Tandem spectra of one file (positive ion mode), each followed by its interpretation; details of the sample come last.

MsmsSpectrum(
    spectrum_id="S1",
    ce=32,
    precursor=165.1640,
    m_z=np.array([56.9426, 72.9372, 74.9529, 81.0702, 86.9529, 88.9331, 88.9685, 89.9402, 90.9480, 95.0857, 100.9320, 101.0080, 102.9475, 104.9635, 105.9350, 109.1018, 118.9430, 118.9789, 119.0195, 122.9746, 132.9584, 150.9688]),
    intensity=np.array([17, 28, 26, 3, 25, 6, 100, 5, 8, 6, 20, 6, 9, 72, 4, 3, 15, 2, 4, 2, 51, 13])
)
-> Ion formula C12H21+; adduct and structure open. Another ion of the same compound would help confirm this. Some main peaks are unassigned, so the spectrum may be mixed. The spectrum may be mixed. Observed at 714 s.

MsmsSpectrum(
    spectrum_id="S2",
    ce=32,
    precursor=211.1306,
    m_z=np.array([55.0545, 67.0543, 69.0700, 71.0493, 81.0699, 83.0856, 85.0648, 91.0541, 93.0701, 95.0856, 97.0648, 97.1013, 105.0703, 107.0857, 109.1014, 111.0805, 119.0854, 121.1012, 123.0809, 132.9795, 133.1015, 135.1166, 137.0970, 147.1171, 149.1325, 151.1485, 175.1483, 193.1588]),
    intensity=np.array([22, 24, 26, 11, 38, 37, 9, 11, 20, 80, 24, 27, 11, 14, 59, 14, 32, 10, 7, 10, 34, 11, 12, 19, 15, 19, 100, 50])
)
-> Tentative composition C10H20NaO3+. The spectrum may be mixed. Observed at 714 s.
Structure candidates for C10H20O3 [M+Na]+, most likely first: 3-Hydroxydecanoic acid, CCCCCCCC(O)CC(=O)O 8% | 10-Hydroxydecanoic acid, O=C(O)CCCCCCCCCO 6% | 2-hydroxydecanoic acid, CCCCCCCCC(O)C(=O)O 4% | not listed 82%
Peaks: 55.0545 = C4H7+ | 67.0543 = C5H7+ | 69.0700 = C5H9+ | 71.0493 = C4H7O+ | 81.0699 = C6H9+ | 83.0856 = C6H11+ | 85.0648 = C5H9O+ | 91.0541 = C7H7+ | 93.0701 = C7H9+ | 95.0856 = C7H11+ | 97.0648 = C6H9O+ | 97.1013 = C7H13+ | 105.0703 = C8H9+ | 107.0857 = C8H11+ | 109.1014 = C8H13+ | 111.0805 = C7H11O+ | 119.0854 = C9H11+ | 121.1012 = C9H13+ | 123.0809 = C8H11O+ | 133.1015 = C10H13+ | 135.1166 = C10H15+ | 137.0970 = C9H13O+

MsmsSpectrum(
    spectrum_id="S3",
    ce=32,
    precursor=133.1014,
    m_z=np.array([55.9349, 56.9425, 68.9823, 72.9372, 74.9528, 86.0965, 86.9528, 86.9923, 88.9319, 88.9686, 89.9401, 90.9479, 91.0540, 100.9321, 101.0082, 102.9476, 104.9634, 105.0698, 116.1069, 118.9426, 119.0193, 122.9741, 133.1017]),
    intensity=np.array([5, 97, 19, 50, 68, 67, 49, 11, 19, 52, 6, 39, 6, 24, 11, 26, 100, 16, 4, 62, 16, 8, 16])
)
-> Fragments with one fitting formula: 105.0698 C8H9+, 91.0540 C7H7+. No formula scored well. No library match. The spectrum may be mixed. Observed at 714 s.

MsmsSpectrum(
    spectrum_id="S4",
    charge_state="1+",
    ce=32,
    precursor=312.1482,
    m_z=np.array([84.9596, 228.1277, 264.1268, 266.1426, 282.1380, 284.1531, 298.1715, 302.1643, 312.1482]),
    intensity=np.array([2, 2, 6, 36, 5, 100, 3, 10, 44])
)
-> Probably not a sample metabolite as such: calcium adduct ion, CaC14H26NO4+. Observed at 715 s.

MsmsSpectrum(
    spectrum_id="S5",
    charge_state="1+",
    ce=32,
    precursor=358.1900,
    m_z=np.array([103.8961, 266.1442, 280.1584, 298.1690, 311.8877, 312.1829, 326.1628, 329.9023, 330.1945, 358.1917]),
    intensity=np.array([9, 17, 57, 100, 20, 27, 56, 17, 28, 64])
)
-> Precursor loses CO to 330.1945, CH4O to 326.1628, C2H4O2 to 298.1690. No formula scored well. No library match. Observed at 715 s.

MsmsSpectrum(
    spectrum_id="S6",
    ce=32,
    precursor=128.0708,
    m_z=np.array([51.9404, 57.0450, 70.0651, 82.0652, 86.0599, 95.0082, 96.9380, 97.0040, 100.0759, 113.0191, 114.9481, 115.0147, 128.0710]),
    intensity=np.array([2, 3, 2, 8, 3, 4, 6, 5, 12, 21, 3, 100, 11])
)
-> Ion formula C6H10NO2+; adduct and structure open. This scan alone may not settle the call. Some main peaks are unassigned, so the spectrum may be mixed. The spectrum may be mixed. Observed at 715 s.

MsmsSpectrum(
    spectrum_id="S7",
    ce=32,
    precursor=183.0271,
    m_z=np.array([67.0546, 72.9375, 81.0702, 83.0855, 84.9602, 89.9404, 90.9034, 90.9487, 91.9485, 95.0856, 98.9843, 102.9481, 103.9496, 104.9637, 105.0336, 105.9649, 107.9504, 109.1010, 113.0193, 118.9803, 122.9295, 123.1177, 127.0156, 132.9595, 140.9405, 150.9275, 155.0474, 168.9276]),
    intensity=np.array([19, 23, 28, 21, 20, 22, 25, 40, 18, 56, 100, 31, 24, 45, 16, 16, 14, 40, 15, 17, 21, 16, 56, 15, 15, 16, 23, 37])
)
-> Likely inorganic or metal-containing ion. The spectrum may be mixed. Observed at 716 s.

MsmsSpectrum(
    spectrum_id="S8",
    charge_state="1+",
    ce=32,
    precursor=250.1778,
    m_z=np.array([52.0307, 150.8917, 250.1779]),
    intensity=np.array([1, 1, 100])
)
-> Ion formula C13H25NNaO2+; adduct and structure open. Another ion of the same compound would help confirm this. Observed at 716 s.

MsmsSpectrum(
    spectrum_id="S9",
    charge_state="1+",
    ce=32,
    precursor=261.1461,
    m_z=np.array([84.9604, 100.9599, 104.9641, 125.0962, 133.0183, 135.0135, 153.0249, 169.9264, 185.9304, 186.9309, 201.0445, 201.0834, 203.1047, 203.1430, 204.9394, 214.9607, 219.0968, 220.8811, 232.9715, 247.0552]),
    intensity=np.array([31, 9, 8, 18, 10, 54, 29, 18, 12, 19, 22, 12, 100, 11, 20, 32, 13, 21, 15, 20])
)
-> Tentative composition C14H22NaO3+. Another ion of the same compound would help confirm this. The spectrum may be mixed. Observed at 717 s.

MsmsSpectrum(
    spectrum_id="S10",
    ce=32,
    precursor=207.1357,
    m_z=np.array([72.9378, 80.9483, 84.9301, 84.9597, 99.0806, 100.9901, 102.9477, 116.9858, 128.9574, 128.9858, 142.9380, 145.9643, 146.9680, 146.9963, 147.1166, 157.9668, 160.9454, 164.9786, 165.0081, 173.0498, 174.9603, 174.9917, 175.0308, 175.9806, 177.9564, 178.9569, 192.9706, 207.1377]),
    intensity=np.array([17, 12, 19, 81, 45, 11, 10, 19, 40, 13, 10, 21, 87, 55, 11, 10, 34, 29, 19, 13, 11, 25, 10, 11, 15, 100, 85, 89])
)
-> Fragments with one fitting formula: 99.0806 C6H11O+. No formula scored well. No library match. The spectrum may be mixed. Observed at 717 s.

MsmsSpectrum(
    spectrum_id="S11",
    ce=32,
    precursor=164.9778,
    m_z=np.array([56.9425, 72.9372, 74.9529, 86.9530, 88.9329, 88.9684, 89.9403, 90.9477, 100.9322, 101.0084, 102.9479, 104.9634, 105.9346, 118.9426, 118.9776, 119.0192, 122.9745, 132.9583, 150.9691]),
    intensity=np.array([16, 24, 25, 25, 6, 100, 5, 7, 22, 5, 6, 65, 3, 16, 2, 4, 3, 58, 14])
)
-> Likely inorganic or metal-containing ion. The spectrum may be mixed. Observed at 719 s.

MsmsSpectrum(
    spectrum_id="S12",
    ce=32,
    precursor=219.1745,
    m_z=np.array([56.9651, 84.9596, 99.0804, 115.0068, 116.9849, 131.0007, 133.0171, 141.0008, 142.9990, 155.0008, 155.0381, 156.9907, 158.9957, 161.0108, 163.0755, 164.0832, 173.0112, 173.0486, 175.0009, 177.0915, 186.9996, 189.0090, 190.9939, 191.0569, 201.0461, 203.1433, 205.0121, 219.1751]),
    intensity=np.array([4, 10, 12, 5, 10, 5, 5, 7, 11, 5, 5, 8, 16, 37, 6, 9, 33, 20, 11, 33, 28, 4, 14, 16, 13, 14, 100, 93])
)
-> Tentative composition C15H23O+. This spectrum alone may not be enough to confirm it. Some main peaks are unassigned, so the spectrum may be mixed. The spectrum may be mixed. Observed at 719 s.

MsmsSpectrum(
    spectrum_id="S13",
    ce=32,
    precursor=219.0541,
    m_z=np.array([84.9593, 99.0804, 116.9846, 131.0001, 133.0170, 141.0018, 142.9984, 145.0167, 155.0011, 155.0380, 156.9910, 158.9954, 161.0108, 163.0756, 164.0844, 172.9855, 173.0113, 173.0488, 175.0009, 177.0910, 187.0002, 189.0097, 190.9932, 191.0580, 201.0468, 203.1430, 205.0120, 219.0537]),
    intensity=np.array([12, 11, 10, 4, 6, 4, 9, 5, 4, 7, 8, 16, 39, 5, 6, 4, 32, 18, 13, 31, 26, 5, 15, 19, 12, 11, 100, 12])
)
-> Precursor loses C2H6O to 173.0113. Fragments with one fitting formula: 99.0804 C6H11O+. No formula scored well. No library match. The spectrum may be mixed. Observed at 719 s.

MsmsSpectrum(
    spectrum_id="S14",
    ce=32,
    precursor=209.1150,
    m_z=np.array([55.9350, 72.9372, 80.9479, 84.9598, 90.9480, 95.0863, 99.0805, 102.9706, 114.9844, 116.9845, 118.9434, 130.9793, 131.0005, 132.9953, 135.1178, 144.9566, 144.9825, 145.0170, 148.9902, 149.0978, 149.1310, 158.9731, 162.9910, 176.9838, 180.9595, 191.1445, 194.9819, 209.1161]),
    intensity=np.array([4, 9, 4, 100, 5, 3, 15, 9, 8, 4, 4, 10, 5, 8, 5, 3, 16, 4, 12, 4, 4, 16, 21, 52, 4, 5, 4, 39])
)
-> Tentative composition C10H18NaO3+. This spectrum alone may not be enough to confirm it. Some main peaks are unassigned, so the spectrum may be mixed. The spectrum may be mixed. Observed at 719 s.

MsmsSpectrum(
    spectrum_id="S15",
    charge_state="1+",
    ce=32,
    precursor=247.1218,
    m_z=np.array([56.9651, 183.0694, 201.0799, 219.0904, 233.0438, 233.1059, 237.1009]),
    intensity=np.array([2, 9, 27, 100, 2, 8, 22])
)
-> Precursor loses C2H4 to 219.0904, C2H6O to 201.0799. No formula scored well. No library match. Observed at 720 s.

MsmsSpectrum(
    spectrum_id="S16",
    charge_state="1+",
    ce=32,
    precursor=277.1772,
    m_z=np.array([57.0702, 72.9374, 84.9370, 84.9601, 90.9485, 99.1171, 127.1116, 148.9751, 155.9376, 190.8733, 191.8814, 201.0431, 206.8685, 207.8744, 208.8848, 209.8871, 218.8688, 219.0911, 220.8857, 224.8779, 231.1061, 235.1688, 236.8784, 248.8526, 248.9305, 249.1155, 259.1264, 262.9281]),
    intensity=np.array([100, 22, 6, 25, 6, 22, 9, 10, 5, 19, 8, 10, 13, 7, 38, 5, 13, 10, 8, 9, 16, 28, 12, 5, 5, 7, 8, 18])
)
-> Likely inorganic or metal-containing ion. This scan alone may not settle the call. The spectrum may be mixed. Observed at 720 s.

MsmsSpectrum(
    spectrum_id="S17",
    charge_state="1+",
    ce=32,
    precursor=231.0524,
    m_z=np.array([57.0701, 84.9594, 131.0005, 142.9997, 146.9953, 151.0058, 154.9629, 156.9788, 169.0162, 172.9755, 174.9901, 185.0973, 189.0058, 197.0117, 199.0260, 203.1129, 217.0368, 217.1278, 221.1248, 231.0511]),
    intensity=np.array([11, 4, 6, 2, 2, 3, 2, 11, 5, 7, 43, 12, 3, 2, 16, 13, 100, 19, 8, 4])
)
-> Precursor loses C4H8 to 174.9901. Fragments with one fitting formula: 57.0701 C4H9+. No formula scored well. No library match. The spectrum may be mixed. Observed at 720 s.

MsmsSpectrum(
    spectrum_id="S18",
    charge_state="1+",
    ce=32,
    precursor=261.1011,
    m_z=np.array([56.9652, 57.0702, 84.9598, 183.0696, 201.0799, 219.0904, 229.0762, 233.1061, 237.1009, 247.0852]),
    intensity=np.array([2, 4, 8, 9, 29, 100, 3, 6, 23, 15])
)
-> Precursor loses C2H2O to 219.0904, C2H4O2 to 201.0799. No formula scored well. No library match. Observed at 720 s.

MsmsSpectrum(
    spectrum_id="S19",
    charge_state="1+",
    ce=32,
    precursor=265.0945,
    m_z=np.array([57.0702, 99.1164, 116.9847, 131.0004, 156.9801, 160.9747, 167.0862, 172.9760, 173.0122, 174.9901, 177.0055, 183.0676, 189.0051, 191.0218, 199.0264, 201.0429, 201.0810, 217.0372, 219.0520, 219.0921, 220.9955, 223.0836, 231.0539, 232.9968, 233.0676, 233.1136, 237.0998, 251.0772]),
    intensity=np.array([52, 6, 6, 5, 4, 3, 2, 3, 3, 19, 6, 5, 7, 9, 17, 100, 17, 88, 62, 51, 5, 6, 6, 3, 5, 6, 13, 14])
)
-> Precursor loses CO to 237.0998, C2H6O to 219.0520. Fragments with one fitting formula: 99.1164 C7H15+, 57.0702 C4H9+. No formula scored well. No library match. Observed at 720 s.

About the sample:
Source: Homo sapiens
Mass spectrometer: Thermo Q Exactive HF-X Orbitrap
Preparation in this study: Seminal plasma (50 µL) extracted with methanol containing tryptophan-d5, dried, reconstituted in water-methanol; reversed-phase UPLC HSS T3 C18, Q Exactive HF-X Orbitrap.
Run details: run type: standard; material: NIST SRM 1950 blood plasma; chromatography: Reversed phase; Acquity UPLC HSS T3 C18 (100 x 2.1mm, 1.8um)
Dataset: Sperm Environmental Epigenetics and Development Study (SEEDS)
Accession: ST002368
